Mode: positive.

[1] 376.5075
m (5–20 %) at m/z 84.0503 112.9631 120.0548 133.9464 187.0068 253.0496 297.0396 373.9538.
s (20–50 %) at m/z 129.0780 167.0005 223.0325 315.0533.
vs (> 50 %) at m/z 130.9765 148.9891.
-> Likely inorganic or metal-containing ion. This scan alone may not settle the call. Eluted at 9.7 min.

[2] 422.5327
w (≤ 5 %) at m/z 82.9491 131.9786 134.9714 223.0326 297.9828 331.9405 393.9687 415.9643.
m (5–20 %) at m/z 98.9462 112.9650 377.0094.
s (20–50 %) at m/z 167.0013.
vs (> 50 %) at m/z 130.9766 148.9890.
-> Likely inorganic or metal-containing ion. Eluted at 9.7 min.

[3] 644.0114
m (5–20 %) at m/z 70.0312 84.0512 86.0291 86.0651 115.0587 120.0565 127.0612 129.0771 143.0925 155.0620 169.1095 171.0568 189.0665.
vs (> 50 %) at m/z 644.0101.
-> Likely inorganic or metal-containing ion. This scan alone may not settle the call. Eluted at 9.6 min.

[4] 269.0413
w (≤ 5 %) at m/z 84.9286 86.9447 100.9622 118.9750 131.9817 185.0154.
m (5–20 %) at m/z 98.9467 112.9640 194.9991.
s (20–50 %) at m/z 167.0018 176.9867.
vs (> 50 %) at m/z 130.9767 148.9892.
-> Likely inorganic or metal-containing ion. Eluted at 9.6 min.

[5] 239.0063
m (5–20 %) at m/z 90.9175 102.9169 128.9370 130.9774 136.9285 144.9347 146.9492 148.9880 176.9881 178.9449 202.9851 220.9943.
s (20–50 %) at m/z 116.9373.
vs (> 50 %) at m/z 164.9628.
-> Likely inorganic or metal-containing ion. Eluted at 9.9 min.

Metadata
Study organism: Skin microbe isolates
Mass spectrometer: impact HD
Preparation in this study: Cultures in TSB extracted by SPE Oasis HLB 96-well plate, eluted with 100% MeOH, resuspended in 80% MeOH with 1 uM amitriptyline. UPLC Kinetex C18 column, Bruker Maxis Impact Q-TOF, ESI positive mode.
Medium: TSB
Material: culture extract of skin isolate
Extract: SPE HLB, 100% MeOH elution
Setting: human skin isolate
Project: Human Skin Microbiome Isolates
